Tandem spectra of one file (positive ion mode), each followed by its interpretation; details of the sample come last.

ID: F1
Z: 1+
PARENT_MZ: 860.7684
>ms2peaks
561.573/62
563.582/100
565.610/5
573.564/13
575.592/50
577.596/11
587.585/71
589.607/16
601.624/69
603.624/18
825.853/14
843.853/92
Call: Tentative composition C54H102NO6+. This scan alone may not settle the call. RT = 1657 s

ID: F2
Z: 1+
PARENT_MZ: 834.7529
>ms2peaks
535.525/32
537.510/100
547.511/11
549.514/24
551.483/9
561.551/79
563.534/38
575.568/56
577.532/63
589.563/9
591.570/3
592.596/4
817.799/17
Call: The ion is C52H100NO6+. This scan alone may not settle the call. RT = 1658 s

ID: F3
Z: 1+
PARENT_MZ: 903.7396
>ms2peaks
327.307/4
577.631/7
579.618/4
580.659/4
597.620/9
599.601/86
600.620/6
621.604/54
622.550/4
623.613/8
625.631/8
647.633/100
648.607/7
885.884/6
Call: The ion is C57H100NaO6+. This scan alone may not settle the call. RT = 1658 s

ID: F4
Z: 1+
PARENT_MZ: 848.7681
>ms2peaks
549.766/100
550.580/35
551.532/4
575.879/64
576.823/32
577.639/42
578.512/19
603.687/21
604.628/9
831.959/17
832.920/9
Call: Tentative composition C53H102NO6+. Some main peaks are unassigned, so the spectrum may be mixed. RT = 1660 s

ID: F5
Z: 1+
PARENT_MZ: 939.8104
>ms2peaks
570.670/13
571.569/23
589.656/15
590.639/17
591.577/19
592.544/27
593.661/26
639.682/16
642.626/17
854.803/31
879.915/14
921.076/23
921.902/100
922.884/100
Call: Tentative composition C59H107N2O6+. This ion alone may not settle the call. RT = 1660 s

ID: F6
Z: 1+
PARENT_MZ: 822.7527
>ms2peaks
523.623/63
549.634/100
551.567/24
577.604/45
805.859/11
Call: Tentative composition C51H100NO6+. RT = 1662 s

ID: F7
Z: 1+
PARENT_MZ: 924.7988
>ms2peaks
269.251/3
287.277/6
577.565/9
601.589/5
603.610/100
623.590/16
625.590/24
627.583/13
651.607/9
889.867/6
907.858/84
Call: Tentative composition C59H106NO6+. RT = 1664 s

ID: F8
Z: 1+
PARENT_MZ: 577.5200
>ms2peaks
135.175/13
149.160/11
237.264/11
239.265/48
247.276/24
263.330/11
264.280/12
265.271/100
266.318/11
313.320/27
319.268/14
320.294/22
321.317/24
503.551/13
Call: The ion is C37H69O4+. This scan alone may not settle the call. RT = 1666 s

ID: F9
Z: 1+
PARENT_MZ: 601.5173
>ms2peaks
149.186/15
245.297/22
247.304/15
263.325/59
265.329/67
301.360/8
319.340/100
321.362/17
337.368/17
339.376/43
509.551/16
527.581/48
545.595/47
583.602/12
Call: Tentative composition C39H69O4+. This scan alone may not settle the call. RT = 1666 s

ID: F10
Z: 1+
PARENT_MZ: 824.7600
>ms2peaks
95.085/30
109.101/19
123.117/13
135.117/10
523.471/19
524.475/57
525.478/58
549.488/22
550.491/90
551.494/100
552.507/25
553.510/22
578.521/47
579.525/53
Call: The ion is C51H100NO6+. What was isolated is the M+2 isotope of that ion. RT = 1666 s

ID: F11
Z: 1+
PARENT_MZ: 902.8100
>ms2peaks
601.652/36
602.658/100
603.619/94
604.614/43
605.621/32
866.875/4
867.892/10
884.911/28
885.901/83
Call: Tentative composition C57H106NO6+. What was isolated is the M+2 isotope of that ion. RT = 1667 s

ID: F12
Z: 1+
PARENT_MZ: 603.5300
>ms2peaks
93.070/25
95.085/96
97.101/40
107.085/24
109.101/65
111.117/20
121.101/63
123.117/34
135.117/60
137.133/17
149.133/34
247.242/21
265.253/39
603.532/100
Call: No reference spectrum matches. Candidate ion formulas, none certain: C34H71N2O6+ 0.75. By mass alone: 135.117 C10H15+, 121.101 C9H13+, 109.101 C8H13+, 97.101 C7H13+, 95.085 C7H11+. RT = 1668 s

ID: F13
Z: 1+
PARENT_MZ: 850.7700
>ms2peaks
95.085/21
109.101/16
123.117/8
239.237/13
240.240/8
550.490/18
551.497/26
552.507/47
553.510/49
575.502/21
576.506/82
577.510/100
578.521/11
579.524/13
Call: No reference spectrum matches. No formula scored well. By mass alone: 123.117 C9H15+, 109.101 C8H13+, 95.085 C7H11+. RT = 1671 s

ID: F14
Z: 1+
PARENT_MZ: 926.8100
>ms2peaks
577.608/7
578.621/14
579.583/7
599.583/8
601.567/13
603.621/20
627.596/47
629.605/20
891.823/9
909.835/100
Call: Tentative composition C59H106NO6+. What was isolated is the M+2 isotope of that ion. RT = 1672 s

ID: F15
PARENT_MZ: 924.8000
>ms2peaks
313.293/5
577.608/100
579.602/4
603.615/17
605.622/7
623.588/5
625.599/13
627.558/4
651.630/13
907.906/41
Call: The ion is C59H106NO6+. This scan alone may not settle the call. RT = 1674 s

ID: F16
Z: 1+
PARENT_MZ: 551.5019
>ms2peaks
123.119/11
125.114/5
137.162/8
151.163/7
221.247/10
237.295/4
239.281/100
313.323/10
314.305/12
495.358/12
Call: The ion is C35H67O4+. This scan alone may not settle the call. RT = 1674 s

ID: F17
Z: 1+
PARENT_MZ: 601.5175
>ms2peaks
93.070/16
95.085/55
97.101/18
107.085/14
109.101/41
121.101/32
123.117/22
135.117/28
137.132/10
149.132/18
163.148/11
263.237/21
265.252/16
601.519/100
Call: Tentative composition C39H69O4+. RT = 1676 s

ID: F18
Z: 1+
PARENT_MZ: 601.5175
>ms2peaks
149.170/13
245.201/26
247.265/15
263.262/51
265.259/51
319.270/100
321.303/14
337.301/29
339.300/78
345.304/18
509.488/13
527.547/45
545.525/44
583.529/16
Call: Tentative composition C39H69O4+. This scan alone may not settle the call. RT = 1676 s

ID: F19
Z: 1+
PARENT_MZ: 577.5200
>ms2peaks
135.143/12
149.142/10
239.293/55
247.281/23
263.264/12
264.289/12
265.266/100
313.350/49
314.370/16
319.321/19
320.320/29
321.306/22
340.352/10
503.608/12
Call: The ion is C37H69O4+. This scan alone may not settle the call. RT = 1676 s

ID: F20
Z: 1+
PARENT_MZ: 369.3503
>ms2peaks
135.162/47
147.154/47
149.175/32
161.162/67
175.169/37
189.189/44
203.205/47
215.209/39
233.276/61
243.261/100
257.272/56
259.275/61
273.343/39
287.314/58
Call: Tentative composition C27H45+. This scan alone may not settle the call. Some main peaks are unassigned, so the spectrum may be mixed. RT = 1678 s

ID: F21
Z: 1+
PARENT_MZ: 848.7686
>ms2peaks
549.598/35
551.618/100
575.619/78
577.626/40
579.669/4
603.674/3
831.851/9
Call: Tentative composition C53H102NO6+. RT = 1680 s

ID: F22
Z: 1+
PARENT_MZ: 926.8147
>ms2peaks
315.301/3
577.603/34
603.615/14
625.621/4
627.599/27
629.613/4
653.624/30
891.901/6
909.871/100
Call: Tentative composition C59H108NO6+. RT = 1681 s

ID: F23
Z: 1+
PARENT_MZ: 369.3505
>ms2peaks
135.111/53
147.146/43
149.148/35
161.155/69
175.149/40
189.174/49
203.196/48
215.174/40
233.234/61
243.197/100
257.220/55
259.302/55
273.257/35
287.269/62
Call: Tentative composition C27H45+. This scan alone may not settle the call. Some main peaks are unassigned, so the spectrum may be mixed. RT = 1686 s

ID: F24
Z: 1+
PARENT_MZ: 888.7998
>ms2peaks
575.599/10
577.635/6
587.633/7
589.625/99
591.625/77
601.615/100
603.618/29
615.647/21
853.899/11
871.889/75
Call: The ion is C56H106NO6+. This scan alone may not settle the call. RT = 1686 s

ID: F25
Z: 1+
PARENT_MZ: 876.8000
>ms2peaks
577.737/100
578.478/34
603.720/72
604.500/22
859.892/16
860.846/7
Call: The ion is C55H106NO6+. This scan alone may not settle the call. RT = 1689 s

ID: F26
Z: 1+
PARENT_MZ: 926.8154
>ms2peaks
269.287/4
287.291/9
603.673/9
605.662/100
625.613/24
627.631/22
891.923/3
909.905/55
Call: Tentative composition C59H108NO6+. RT = 1690 s

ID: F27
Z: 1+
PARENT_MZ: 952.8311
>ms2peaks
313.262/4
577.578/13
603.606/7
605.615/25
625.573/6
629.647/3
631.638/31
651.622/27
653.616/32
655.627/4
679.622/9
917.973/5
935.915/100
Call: Tentative composition C61H110NO6+. This scan alone may not settle the call. RT = 1691 s

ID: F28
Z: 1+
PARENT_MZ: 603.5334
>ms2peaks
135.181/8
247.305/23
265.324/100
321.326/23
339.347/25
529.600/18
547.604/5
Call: The ion is C39H71O4+. This scan alone may not settle the call. RT = 1693 s

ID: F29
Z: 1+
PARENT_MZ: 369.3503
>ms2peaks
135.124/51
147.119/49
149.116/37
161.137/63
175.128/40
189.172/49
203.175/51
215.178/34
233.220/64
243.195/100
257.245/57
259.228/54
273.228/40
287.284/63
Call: The ion is C27H45+. This scan alone may not settle the call. Some main peaks are unassigned, so the spectrum may be mixed. RT = 1694 s

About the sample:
MS platform: LTQ Velos ETD
Sample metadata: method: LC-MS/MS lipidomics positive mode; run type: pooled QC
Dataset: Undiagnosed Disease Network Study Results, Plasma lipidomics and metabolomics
